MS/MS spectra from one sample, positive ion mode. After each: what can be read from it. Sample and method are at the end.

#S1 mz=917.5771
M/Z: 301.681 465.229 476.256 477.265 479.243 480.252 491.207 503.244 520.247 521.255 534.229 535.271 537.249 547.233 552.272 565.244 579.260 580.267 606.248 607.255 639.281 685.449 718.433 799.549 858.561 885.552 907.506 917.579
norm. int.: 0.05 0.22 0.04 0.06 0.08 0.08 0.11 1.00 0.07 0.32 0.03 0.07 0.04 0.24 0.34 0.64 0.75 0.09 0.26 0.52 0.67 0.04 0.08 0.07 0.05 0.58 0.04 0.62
assignment: - - [C28H34N3O4+] - [C29H35O6+] - [C29H31O7+] - - - - - - [C30H33N3O7+•] [C30H38N3O7+] [C33H33N4O5+] [C34H35N4O5+] - - [C35H35N4O6+] [C36H39N4O7+] - - - - [C55H73N4O6+ (CH4O lost)] - [C56H77N4O7+ precursor]
Annotation: Best ion formula, uncertain: C56H77N4O7+. (p = 0.54). Retention 721 s.
Ranked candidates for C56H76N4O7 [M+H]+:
- C=Cc1c(C)c2cc3nc(c4c5nc(cc6[nH]c(cc1[nH]2)c(C)c6CC)C(C)=C5C(=O)OC4(OC)C(=O)OC)C(CCC(=O)OCC=C(C)CCCC(C)CCCC(C)CCCC(C)C)C3C, p=27%
- C=Cc1c2[nH]c(c1C)C=C1N=C(C(=C(O)C(=O)OC)C3=NC(=CC4=NC(=C2)C(C)=C4CC)C(C)=C3C(=O)OC)C(CCC(=O)OCC=C(C)CCCC(C)CCCC(C)CCCC(C)C)C1C, p=4%
- not listed, p=69%

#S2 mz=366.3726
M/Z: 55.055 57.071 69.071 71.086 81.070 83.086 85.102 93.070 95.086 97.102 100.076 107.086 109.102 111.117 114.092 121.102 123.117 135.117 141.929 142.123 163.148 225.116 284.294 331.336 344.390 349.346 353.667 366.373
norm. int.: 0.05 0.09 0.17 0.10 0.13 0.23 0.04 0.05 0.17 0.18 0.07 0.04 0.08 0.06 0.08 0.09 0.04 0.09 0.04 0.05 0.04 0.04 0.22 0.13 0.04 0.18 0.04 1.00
assignment: [C4H7+] [C4H9+] [C5H9+] [C5H11+] [C6H9+] [C6H11+] [C6H13+] [C7H9+] [C7H11+] [C7H13+] [C5H10NO+] [C8H11+] [C8H13+] [C8H15+] [C6H12NO+] [C9H13+] [C9H15+] [C10H15+] - [C8H16NO+] [C12H19+] - - - - [C24H45O+ (NH3 lost)] - [C24H48NO+ precursor]
Annotation: Ion C24H48NO+, likely [M+H]+ of C24H47NO; structure open. Class: Fatty Acyls. (p = 0.92). Retention 724 s.

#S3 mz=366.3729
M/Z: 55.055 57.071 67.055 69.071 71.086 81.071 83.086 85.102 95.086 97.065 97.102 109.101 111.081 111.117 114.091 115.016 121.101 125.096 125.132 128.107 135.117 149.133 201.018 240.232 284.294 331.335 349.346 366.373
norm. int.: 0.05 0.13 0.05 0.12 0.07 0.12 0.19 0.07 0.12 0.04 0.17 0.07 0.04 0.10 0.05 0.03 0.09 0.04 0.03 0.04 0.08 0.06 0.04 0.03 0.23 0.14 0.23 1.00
assignment: [C4H7+] [C4H9+] [C5H7+] [C5H9+] [C5H11+] [C6H9+] [C6H11+] [C6H13+] [C7H11+] [C6H9O+] [C7H13+] [C8H13+] [C7H11O+] [C8H15+] [C6H12NO+] - [C9H13+] [C8H13O+] [C9H17+] [C7H14NO+] [C10H15+] [C11H17+] - - - - - [C24H48NO+ precursor]
Annotation: The ion is C24H48NO+. Class: Fatty Acyls. (p = 1.00). Retention 736 s.

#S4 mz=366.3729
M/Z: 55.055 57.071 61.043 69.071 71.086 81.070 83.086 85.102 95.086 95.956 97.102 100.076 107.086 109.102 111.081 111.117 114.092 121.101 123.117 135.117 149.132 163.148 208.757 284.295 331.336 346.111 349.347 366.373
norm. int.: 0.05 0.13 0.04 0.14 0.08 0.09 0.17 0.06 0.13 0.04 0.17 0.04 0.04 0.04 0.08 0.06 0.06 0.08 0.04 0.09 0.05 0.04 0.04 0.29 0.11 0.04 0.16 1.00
assignment: [C4H7+] [C4H9+] - [C5H9+] [C5H11+] [C6H9+] [C6H11+] [C6H13+] [C7H11+] - [C7H13+] [C5H10NO+] [C8H11+] [C8H13+] [C7H11O+] [C8H15+] [C6H12NO+] [C9H13+] [C9H15+] [C10H15+] [C11H17+] [C12H19+] - [C18H38NO+ (C6H10 lost)] [C24H43+ (H2O + NH3 lost)] - [C24H45O+ (NH3 lost)] [C24H48NO+ precursor]
Annotation: Ion C24H48NO+, likely [M+H]+ of C24H47NO; structure open. Class: Fatty Acyls. (p = 0.91). Retention 742 s.

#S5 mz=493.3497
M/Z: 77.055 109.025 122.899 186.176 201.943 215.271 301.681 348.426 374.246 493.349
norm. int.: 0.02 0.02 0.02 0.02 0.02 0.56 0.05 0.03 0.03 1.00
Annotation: Best ion formula, uncertain: C27H50NaO6+. This scan alone may not settle the call. Retention 733 s.

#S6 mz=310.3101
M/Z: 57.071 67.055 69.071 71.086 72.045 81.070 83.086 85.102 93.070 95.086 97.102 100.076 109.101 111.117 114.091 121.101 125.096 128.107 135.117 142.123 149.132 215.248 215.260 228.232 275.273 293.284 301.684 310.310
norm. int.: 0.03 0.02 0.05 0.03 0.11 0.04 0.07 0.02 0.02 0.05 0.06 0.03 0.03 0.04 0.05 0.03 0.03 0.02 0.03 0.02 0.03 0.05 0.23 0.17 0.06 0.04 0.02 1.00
assignment: [C4H9+] [C5H7+] [C5H9+] [C5H11+] [C3H6NO+] [C6H9+] [C6H11+] [C6H13+] [C7H9+] [C7H11+] [C7H13+] [C5H10NO+] [C8H13+] [C8H15+] [C6H12NO+] [C9H13+] [C8H13O+] [C7H14NO+] [C10H15+] [C8H16NO+] [C11H17+] - - [C14H30NO+ (C6H10 lost)] - [C20H37O+ (NH3 lost)] - [C20H40NO+ precursor]
Annotation: The ion is C20H40NO+. (p = 1.00). Retention 715 s.

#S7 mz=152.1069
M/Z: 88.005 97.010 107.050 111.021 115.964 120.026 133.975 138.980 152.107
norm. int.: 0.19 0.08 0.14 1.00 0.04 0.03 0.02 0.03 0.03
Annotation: Best ion formula, uncertain: C9H14NO+. Much of the strong signal is not assigned to this ion. Retention 737 s.

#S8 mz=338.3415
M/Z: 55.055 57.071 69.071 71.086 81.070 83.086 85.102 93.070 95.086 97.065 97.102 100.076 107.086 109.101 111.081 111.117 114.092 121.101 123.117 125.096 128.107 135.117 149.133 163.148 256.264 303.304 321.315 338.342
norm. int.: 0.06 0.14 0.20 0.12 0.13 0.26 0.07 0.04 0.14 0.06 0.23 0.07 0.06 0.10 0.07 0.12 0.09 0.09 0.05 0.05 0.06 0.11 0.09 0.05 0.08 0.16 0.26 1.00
assignment: [C4H7+] [C4H9+] [C5H9+] [C5H11+] [C6H9+] [C6H11+] [C6H13+] [C7H9+] [C7H11+] [C6H9O+] [C7H13+] [C5H10NO+] [C8H11+] [C8H13+] [C7H11O+] [C8H15+] [C6H12NO+] [C9H13+] [C9H15+] [C8H13O+] [C7H14NO+] [C10H15+] [C11H17+] [C12H19+] [C16H34NO+ (C6H10 lost)] [C22H39+ (H2O + NH3 lost)] [C22H41O+ (NH3 lost)] [C22H44NO+ precursor]
Annotation: Ion C22H44NO+, likely [M+H]+ of C22H43NO; structure open. Class: Fatty Acyls. (p = 0.95). Retention 729 s.

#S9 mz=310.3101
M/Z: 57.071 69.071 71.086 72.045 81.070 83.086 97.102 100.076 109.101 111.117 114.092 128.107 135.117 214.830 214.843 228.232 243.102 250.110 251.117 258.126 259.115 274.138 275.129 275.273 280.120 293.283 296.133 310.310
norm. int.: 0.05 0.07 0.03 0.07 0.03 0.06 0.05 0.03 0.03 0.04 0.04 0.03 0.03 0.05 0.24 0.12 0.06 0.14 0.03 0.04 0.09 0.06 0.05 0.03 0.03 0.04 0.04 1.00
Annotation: The ion is C20H40NO+. This scan alone may not settle the call. Retention 720 s.

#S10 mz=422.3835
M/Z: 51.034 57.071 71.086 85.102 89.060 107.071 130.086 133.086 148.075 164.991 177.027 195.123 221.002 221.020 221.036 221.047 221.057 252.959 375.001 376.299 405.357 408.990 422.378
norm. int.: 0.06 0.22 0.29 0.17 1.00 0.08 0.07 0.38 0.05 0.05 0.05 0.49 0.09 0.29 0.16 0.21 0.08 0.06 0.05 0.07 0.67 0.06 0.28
assignment: - [C4H9+] [C5H11+] [C6H13+] - [C4H11O3+] - - - - - [C8H19O5+] - - - - - - - - - - -
Annotation: Tentatively 2-[2-[2-(2-pentadecoxyethoxy)ethoxy]ethoxy]ethanol, CCCCCCCCCCCCCCCOCCOCCOCCOCCO or a related isomer (C23H48O5, [M+NH4]+). Class: Organooxygen compounds. (p = 0.68). Retention 715 s.
Ranked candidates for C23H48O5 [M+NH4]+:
- 2-[2-[2-(2-pentadecoxyethoxy)ethoxy]ethoxy]ethanol, CCCCCCCCCCCCCCCOCCOCCOCCOCCO, p=68%
- not listed, p=32%

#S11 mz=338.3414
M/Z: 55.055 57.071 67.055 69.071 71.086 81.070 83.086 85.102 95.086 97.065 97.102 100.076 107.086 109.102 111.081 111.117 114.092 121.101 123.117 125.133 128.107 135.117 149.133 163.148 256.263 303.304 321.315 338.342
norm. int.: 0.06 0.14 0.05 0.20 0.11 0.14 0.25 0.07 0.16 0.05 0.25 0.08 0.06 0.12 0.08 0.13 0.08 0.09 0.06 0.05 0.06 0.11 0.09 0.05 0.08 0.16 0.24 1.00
assignment: [C4H7+] [C4H9+] [C5H7+] [C5H9+] [C5H11+] [C6H9+] [C6H11+] [C6H13+] [C7H11+] [C6H9O+] [C7H13+] [C5H10NO+] [C8H11+] [C8H13+] [C7H11O+] [C8H15+] [C6H12NO+] [C9H13+] [C9H15+] [C9H17+] [C7H14NO+] [C10H15+] [C11H17+] [C12H19+] [C16H34NO+ (C6H10 lost)] [C22H39+ (H2O + NH3 lost)] [C22H41O+ (NH3 lost)] [C22H44NO+ precursor]
Annotation: Ion C22H44NO+, likely [M+H]+ of C22H43NO; structure open. Class: Fatty Acyls. (p = 0.96). Retention 735 s.

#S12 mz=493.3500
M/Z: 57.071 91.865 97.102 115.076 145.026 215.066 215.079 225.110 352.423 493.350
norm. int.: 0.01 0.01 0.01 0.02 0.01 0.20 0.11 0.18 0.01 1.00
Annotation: Best ion formula, uncertain: C27H50NaO6+. This scan alone may not settle the call. Retention 722 s.

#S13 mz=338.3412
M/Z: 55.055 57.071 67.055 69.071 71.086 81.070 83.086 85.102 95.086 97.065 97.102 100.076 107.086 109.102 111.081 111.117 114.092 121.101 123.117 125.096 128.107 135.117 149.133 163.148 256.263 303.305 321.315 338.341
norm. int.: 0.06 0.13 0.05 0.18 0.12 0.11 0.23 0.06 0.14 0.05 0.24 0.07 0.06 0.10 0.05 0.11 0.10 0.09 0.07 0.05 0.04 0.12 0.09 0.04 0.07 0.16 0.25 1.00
assignment: [C4H7+] [C4H9+] [C5H7+] [C5H9+] [C5H11+] [C6H9+] [C6H11+] [C6H13+] [C7H11+] [C6H9O+] [C7H13+] [C5H10NO+] [C8H11+] [C8H13+] [C7H11O+] [C8H15+] [C6H12NO+] [C9H13+] [C9H15+] [C8H13O+] [C7H14NO+] [C10H15+] [C11H17+] [C12H19+] [C16H34NO+ (C6H10 lost)] [C22H39+ (H2O + NH3 lost)] [C22H41O+ (NH3 lost)] [C22H44NO+ precursor]
Annotation: Ion C22H44NO+, likely [M+H]+ of C22H43NO; structure open. Class: Fatty Acyls. (p = 0.95). Retention 742 s.

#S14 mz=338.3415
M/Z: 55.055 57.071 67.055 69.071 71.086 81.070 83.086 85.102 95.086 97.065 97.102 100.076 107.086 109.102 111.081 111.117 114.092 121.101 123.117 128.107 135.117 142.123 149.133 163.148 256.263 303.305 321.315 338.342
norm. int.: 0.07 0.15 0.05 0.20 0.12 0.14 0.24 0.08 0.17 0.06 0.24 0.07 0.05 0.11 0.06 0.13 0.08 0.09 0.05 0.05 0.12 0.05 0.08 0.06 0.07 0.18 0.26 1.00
assignment: [C4H7+] [C4H9+] [C5H7+] [C5H9+] [C5H11+] [C6H9+] [C6H11+] [C6H13+] [C7H11+] [C6H9O+] [C7H13+] [C5H10NO+] [C8H11+] [C8H13+] [C7H11O+] [C8H15+] [C6H12NO+] [C9H13+] [C9H15+] [C7H14NO+] [C10H15+] [C8H16NO+] [C11H17+] [C12H19+] [C16H34NO+ (C6H10 lost)] [C22H39+ (H2O + NH3 lost)] [C22H41O+ (NH3 lost)] [C22H44NO+ precursor]
Annotation: Ion C22H44NO+, likely [M+H]+ of C22H43NO; structure open. Class: Fatty Acyls. (p = 0.95). Retention 723 s.

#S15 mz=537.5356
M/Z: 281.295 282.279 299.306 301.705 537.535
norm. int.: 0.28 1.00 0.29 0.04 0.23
assignment: [C18H37N2+] [C18H36NO+] [C18H39N2O+] - [C34H69N2O2+ precursor]
Annotation: Likely N-[2-(hexadecanoylamino)ethyl]hexadecanamide, CCCCCCCCCCCCCCCC(=O)NCCNC(=O)CCCCCCCCCCCCCCC or a close isomer (C34H68N2O2, [M+H]+). Class: Fatty Acyls. (p = 0.73). Retention 735 s.
Ranked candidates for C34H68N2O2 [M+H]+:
- N-[2-(hexadecanoylamino)ethyl]hexadecanamide, CCCCCCCCCCCCCCCC(=O)NCCNC(=O)CCCCCCCCCCCCCCC, p=73%
- 2-hexyl-N-[2-(2-hexyldecanoylamino)ethyl]decanamide, CCCCCCCCC(CCCCCC)C(=O)NCCNC(=O)C(CCCCCC)CCCCCCCC, p=4%
- not listed, p=23%

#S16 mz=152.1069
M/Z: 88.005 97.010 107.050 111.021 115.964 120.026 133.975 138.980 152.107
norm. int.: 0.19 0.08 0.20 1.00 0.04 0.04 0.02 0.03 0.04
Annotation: Best ion formula, uncertain: C9H14NO+. Much of the strong signal is not assigned to this ion. Retention 754 s.

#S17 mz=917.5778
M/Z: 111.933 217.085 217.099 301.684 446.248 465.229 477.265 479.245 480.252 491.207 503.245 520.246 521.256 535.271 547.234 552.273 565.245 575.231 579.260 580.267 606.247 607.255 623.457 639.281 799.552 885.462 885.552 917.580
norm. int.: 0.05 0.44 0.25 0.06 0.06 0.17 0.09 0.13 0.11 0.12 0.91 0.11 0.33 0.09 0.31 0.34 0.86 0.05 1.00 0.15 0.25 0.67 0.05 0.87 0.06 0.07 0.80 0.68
assignment: - [C11H11N3O2+•] - - - - - - - [C29H31O7+] - [C29H34N3O6+] - - [C33H31N4O4+] [C30H38N3O7+] [C33H33N4O5+] - [C34H35N4O5+] - [C35H34N4O6+•] [C35H35N4O6+] [C42H59N2O2+] [C36H39N4O7+] - - [C55H73N4O6+ (CH4O lost)] [C56H77N4O7+ precursor]
Annotation: Best ion formula, uncertain: C56H77N4O7+. (p = 0.54). Retention 728 s.
Ranked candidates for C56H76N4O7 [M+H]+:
- C=Cc1c(C)c2cc3nc(c4c5nc(cc6[nH]c(cc1[nH]2)c(C)c6CC)C(C)=C5C(=O)OC4(OC)C(=O)OC)C(CCC(=O)OCC=C(C)CCCC(C)CCCC(C)CCCC(C)C)C3C, p=26%
- C=Cc1c2[nH]c(c1C)C=C1N=C(C(=C(O)C(=O)OC)C3=NC(=CC4=NC(=C2)C(C)=C4CC)C(C)=C3C(=O)OC)C(CCC(=O)OCC=C(C)CCCC(C)CCCC(C)CCCC(C)C)C1C, p=4%
- not listed, p=70%

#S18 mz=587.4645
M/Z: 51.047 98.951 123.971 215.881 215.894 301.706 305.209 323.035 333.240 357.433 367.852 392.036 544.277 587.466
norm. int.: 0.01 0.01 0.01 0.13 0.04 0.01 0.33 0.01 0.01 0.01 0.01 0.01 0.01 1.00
assignment: - - - - - - [C17H30NaO3+] - - - - - - [C35H64NaO5+ precursor]
Annotation: Best ion formula, uncertain: C35H64NaO5+. Retention 753 s.

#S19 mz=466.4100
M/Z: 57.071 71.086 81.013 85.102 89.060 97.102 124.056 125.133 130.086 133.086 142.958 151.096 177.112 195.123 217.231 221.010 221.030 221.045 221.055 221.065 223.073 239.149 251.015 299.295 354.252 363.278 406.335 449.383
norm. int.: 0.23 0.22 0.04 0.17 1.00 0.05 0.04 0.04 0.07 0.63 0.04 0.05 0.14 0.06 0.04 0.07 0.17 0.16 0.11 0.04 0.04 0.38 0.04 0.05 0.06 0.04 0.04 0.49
assignment: [C4H9+] [C5H11+] - [C6H13+] - [C7H13+] - - - - - [C6H15O4+] - [C8H19O5+] - - - - - - - [C10H23O6+] - - - - - [C25H53O6+ (NH3 lost)]
Annotation: Tentatively CCCCCCCCCCCCCCCOCCOCCOCCOCCOCCO or a related isomer (C25H52O6, [M+NH4]+). Class: Organooxygen compounds. (p = 0.54). Retention 714 s.
Ranked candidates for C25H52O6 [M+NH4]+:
- CCCCCCCCCCCCCCCOCCOCCOCCOCCOCCO, p=54%
- not listed, p=46%

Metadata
Source given for the study: environmental samples
Method: laboratory 8
Extract: PPL solid-phase extraction
Material: algae extract 15% in marine DOM
Project: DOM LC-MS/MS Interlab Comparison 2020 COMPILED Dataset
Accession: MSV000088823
